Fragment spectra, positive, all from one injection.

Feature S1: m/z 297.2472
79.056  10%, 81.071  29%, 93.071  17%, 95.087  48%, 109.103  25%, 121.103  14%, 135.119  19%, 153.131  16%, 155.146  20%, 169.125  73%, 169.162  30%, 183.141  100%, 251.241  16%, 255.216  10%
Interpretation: Precursor loses CH2O2 to 251.241. Low-mass fragments fit 135.119 C10H15+, 121.103 C9H13+, 109.103 C8H13+, 95.087 C7H11+, 93.071 C7H9+, 81.071 C6H9+, 79.056 C6H7+. Retention time: 422 s.

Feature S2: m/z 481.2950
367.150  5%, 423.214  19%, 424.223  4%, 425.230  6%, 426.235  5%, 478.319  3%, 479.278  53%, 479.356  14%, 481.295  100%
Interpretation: Tentative formulas, best first: C23H46O8P+ 0.16. Precursor loses C4H8 to 425.230. Retention time: 494 s.

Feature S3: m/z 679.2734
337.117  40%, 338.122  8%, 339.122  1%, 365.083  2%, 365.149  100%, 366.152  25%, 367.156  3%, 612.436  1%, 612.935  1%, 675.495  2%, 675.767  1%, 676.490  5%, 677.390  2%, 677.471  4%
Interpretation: Tentative formulas, best first: C37H43O12+ 0.19. Retention time: 502 s.

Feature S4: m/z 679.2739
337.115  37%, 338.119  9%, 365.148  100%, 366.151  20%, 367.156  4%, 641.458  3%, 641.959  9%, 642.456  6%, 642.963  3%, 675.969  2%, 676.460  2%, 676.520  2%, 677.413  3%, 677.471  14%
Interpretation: Tentative formulas, best first: C37H43O12+ 0.16. Retention time: 517 s.

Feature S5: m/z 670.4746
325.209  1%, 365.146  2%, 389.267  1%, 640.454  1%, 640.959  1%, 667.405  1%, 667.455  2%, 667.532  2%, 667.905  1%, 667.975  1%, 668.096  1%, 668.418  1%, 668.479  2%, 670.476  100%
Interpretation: Tentative composition C35H70NNaO7P+. Another ion of the same compound would help confirm this. Retention time: 523 s.

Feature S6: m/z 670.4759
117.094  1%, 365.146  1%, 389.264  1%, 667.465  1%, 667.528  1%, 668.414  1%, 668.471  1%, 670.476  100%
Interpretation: Tentative composition C35H70NNaO7P+. Another ion of the same compound would help confirm this. Retention time: 524 s.

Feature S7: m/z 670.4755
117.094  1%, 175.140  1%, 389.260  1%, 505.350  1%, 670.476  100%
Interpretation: Tentative composition C35H70NNaO7P+. Another ion of the same compound would help confirm this. Retention time: 526 s.

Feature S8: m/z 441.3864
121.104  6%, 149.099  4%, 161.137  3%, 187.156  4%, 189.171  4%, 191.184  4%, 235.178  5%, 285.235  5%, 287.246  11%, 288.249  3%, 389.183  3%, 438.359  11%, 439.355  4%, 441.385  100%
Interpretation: Not annotated. Retention time: 534 s.

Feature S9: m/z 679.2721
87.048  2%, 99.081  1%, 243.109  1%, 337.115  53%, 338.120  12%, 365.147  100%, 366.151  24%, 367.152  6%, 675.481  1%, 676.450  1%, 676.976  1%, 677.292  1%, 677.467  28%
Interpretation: Tentative formulas, best first: C35H44NaO12+ 0.10. Retention time: 543 s.

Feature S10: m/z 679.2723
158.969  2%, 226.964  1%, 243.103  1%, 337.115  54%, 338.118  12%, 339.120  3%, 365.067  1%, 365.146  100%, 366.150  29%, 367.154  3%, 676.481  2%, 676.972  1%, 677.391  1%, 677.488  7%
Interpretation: Tentative formulas, best first: C35H44NaO12+ 0.20. Retention time: 571 s.

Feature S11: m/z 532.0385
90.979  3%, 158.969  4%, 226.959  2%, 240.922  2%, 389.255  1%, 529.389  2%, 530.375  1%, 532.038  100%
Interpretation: Reads as inorganic or metal-containing ion. Estimated probability 0.80. Retention time: 580 s.

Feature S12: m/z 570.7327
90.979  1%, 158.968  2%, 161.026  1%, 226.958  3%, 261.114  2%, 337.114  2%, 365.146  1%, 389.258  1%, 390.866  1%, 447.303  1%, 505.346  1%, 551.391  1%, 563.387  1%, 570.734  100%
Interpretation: Reads as inorganic or metal-containing ion. Estimated probability 0.80. Retention time: 598 s.

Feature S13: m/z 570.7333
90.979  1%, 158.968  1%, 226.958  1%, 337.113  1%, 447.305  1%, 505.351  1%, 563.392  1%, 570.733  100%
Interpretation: Reads as inorganic or metal-containing ion. A better scan would help confirm this. Estimated probability 0.78. Retention time: 600 s.

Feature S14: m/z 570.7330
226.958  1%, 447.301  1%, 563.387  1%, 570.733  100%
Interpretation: Reads as inorganic or metal-containing ion. A better scan would help confirm this. Estimated probability 0.77. Retention time: 603 s.

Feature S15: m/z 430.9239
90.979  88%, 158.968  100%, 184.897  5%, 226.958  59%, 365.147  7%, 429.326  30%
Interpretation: Reads as inorganic or metal-containing ion. Estimated probability 0.80. Retention time: 606 s.

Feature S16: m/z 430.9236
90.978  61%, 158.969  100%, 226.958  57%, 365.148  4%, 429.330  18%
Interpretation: Reads as inorganic or metal-containing ion. Estimated probability 0.80. Retention time: 610 s.

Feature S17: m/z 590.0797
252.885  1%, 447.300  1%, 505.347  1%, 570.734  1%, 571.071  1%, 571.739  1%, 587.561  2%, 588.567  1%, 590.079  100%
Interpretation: Reads as inorganic or metal-containing ion. A better scan would help confirm this. Estimated probability 0.77. Retention time: 610 s.

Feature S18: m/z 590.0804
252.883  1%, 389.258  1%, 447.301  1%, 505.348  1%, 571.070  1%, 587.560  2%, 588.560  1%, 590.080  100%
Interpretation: Reads as inorganic or metal-containing ion. A better scan would help confirm this. Estimated probability 0.78. Retention time: 611 s.

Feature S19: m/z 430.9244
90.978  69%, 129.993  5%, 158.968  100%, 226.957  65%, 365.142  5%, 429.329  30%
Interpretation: Reads as inorganic or metal-containing ion. Estimated probability 0.80. Retention time: 613 s.

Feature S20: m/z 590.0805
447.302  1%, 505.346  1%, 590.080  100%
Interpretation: Reads as inorganic or metal-containing ion. A better scan would help confirm this. Estimated probability 0.78. Retention time: 614 s.

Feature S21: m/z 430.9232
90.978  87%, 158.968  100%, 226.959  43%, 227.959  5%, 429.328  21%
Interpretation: Reads as inorganic or metal-containing ion. Estimated probability 0.80. Retention time: 628 s.

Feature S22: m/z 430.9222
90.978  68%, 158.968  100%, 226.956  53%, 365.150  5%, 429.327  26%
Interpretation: Reads as inorganic or metal-containing ion. Estimated probability 0.80. Retention time: 629 s.

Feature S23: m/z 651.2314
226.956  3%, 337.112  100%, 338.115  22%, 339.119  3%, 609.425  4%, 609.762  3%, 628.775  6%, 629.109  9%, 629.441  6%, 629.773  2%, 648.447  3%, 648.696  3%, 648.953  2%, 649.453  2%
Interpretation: Tentative formulas, best first: C31H39O15+ 0.10. Retention time: 636 s.

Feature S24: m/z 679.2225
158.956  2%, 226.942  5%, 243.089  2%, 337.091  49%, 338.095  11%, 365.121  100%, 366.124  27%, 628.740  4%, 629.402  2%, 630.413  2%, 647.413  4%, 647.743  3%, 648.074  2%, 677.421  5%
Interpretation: Tentative formulas, best first: C30H40NaO16+ 0.16. Retention time: 649 s.

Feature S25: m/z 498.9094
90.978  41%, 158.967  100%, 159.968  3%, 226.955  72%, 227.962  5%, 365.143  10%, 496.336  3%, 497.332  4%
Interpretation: Reads as inorganic or metal-containing ion. Estimated probability 0.80. Retention time: 658 s.

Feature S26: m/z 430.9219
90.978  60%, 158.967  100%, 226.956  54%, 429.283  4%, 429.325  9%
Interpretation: Reads as inorganic or metal-containing ion. Estimated probability 0.80. Retention time: 659 s.

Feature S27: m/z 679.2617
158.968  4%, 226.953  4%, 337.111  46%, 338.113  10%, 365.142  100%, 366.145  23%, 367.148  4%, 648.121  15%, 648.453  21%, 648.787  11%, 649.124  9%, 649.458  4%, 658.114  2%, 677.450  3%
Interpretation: Tentative formulas, best first: C33H43O15+ 0.22. Retention time: 664 s.

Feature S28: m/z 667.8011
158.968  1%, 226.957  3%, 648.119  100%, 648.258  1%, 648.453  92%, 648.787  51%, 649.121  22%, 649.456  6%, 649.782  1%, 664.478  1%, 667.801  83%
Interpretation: Reads as inorganic or metal-containing ion. A better scan would help confirm this. Estimated probability 0.56. Retention time: 667 s.

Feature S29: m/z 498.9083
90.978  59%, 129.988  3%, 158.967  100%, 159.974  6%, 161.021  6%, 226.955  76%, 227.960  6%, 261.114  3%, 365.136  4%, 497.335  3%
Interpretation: Reads as inorganic or metal-containing ion. Estimated probability 0.80. Retention time: 667 s.

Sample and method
Organism: Homo sapiens
MS platform: impact
Method: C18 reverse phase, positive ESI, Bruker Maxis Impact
Material: feces
Clinical group: healthy
Extract: methanol-water (1:1)
Title: SEED Grants - - Fecal
